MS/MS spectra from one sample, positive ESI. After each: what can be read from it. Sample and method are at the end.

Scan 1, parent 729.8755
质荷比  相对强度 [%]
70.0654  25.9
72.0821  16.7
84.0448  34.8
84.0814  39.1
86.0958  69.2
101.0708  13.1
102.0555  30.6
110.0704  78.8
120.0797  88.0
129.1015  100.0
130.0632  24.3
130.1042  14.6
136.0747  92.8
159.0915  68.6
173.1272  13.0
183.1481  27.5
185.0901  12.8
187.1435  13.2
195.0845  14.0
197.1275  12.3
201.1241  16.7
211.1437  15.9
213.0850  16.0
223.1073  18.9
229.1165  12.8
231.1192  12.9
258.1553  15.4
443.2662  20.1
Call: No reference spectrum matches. No formula scored well. Low-mass fragments fit 173.1272 C8H17N2O2+, 136.0747 C8H10NO+, 129.1015 C6H13N2O+, 110.0704 C5H8N3+, 101.0708 C4H9N2O+, 86.0958 C5H12N+. Observed at 4.8 min.

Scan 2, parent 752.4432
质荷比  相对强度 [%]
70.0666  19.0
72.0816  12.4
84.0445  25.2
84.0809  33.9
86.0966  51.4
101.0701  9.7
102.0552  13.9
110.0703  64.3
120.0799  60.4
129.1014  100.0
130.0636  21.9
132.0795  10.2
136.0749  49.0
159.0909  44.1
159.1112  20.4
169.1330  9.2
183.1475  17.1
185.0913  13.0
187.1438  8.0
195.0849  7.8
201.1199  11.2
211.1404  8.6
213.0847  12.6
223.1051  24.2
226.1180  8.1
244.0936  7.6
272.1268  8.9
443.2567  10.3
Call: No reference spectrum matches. No formula scored well. Low-mass fragments fit 169.1330 C9H17N2O+, 159.0909 C10H11N2+, 136.0749 C8H10NO+, 129.1014 C6H13N2O+, 120.0799 C8H10N+, 101.0701 C4H9N2O+. Observed at 4.8 min.

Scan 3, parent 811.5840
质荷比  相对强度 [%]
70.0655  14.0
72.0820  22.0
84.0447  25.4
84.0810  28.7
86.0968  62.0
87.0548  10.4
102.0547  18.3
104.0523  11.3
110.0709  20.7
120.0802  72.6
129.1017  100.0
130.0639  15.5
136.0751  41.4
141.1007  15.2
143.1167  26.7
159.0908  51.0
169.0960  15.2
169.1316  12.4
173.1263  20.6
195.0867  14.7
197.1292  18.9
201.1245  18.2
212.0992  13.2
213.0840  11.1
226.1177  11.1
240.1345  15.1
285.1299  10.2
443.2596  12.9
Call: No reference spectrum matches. No formula scored well. Low-mass fragments fit 169.0960 C8H13N2O2+, 159.0908 C10H11N2+, 136.0751 C8H10NO+, 129.1017 C6H13N2O+, 120.0802 C8H10N+, 110.0709 C5H8N3+, 102.0547 C4H8NO2+, 87.0548 C3H7N2O+. Observed at 5.0 min.

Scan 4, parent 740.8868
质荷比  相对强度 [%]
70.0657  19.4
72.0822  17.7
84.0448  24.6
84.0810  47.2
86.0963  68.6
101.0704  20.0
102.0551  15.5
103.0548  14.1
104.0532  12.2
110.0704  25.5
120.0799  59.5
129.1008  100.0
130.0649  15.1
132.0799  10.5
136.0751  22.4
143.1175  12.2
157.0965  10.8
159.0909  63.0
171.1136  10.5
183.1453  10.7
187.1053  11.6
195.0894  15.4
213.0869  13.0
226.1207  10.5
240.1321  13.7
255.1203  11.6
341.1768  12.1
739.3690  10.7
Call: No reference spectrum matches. No formula scored well. Low-mass fragments fit 159.0909 C10H11N2+, 143.1175 C7H15N2O+, 136.0751 C8H10NO+, 130.0649 C9H8N+, 120.0799 C8H10N+, 110.0704 C5H8N3+, 101.0704 C4H9N2O+, 86.0963 C5H12N+. Observed at 5.0 min.

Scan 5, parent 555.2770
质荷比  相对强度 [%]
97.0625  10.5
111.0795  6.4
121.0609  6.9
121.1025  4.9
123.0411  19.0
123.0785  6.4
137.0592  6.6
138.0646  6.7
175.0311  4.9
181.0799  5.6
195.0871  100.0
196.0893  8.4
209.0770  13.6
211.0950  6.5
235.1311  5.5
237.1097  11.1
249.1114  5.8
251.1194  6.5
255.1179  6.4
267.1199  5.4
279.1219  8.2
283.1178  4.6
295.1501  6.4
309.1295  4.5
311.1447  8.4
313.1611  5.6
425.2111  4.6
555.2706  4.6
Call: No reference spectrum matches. No formula scored well. Low-mass fragments fit 111.0795 C7H11O+. Observed at 6.4 min.

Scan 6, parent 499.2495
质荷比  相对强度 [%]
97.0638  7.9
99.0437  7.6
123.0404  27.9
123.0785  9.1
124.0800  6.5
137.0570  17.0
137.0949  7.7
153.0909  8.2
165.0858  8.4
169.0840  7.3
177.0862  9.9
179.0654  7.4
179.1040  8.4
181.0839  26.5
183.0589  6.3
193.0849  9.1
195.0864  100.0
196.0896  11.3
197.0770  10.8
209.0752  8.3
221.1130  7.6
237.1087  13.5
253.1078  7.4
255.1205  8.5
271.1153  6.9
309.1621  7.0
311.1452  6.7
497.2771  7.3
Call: Assigned ions: 197.0770 C8H14NaO4+, 179.1040 C9H16NaO2+, 153.0909 C9H13O2+, 97.0638 C6H9O+. Best ion formula, uncertain: C23H40NaO10+. Observed at 7.8 min.

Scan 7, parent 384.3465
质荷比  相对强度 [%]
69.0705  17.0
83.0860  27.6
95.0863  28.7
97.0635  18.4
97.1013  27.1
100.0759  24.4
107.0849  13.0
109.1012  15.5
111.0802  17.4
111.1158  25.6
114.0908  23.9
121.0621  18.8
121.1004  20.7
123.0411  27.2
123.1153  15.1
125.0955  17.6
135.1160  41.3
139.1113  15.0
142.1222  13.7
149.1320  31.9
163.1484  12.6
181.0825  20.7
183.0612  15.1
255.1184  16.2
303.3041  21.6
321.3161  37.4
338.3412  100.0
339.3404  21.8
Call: Best ion formula, uncertain: C23H46NO3+. A better scan would help confirm this. Observed at 8.5 min.

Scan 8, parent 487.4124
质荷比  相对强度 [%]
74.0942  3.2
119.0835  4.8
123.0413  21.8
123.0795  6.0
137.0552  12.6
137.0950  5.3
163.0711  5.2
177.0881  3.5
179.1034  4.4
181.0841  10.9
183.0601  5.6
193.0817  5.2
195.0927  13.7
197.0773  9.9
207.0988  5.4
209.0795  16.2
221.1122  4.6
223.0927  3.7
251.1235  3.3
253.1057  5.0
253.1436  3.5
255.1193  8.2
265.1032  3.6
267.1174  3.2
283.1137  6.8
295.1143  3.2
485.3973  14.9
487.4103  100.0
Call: Best ion formula, uncertain: C32H55O3+. A better scan would help confirm this. Observed at 9.4 min.

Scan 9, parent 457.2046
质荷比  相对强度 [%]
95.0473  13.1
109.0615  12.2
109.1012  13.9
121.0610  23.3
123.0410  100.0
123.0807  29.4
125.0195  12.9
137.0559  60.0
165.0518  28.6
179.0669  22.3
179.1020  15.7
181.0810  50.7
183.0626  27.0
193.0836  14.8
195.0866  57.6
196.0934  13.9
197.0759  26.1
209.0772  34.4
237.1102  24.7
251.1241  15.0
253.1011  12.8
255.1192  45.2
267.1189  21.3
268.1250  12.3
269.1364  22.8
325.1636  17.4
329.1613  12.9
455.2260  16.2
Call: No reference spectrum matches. No formula scored well. Neutral losses: C5H8O4 to 325.1636. Observed at 9.5 min.

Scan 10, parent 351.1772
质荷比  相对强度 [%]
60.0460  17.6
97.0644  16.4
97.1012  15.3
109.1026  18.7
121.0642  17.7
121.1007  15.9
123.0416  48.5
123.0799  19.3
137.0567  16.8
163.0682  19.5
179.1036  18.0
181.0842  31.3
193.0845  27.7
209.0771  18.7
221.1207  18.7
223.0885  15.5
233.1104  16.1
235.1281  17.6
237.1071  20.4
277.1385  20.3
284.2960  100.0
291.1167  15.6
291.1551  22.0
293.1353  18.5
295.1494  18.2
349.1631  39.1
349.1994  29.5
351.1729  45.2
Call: Best ion formula, uncertain: C17H28NaO6+. The call may need more than this one scan. Observed at 9.6 min.

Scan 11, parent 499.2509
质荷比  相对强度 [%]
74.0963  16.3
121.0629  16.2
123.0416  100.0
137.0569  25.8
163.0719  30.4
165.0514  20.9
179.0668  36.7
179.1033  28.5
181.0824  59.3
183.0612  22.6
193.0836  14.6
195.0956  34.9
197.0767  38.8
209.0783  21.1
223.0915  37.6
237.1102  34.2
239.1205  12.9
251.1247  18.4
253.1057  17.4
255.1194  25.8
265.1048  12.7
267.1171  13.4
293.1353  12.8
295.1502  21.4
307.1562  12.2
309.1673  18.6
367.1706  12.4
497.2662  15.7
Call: Assigned ions: 295.1502 C14H24NaO5+, 197.0767 C8H14NaO4+, 179.1033 C9H16NaO2+, 179.0668 C8H12NaO3+, 165.0514 C7H10NaO3+, 163.0719 C8H12NaO2+. Best ion formula, uncertain: C23H40NaO10+. Observed at 11.5 min.

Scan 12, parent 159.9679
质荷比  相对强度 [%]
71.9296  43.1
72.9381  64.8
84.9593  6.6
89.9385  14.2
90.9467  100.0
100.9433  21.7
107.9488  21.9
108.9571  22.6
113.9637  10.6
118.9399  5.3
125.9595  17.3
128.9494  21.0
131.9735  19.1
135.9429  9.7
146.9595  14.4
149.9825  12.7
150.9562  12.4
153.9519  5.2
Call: Likely inorganic or metal-containing ion. Observed at 12.4 min.

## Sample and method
Instrument: maXis
Run type: blank
Project: Rat Pelvic Floor Muscles Test Dataset Upload 2
Accession: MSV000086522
